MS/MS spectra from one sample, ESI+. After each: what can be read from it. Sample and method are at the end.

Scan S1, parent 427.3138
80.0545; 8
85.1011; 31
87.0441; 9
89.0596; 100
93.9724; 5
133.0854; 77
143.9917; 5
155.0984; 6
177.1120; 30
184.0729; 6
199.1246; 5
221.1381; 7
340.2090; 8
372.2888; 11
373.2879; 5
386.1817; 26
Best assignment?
Candidate ion formulas, none certain: C23H43N2O5+ (score 0.10, explains 60%). Low-mass fragments fit 133.0854 C6H13O3+, 89.0596 C4H9O2+, 87.0441 C4H7O2+, 85.1011 C6H13+. Commonly read as 133.0854 (polyethylene glycol unit), 89.0596 (polyethylene glycol unit), though other structures fit. RT 5.1 min.

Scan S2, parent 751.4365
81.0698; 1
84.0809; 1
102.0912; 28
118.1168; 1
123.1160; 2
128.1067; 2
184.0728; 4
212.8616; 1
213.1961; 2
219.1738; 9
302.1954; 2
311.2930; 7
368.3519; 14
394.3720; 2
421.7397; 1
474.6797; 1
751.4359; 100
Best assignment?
Tentative composition C42H64NaO10+. Another ion of the same compound would help confirm this. RT 6.4 min.

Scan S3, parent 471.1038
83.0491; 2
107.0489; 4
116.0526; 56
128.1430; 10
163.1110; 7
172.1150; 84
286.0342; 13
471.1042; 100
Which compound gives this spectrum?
Probably not a sample metabolite as such: aluminium adduct ion, AlC17H25O12Na+. Estimated probability 0.61. RT 7.5 min.

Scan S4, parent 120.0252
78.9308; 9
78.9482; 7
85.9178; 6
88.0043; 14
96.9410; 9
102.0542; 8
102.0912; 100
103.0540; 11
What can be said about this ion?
Unassigned. RT 9.8 min.

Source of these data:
Organism or sample type: Homo sapiens
MS platform: Q Exactive
Clinical group: no disease reported
Method: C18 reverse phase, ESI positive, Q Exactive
Extract: methanol-water (1:1)
Material: tooth powder
Dataset: phase2 1000 teeth
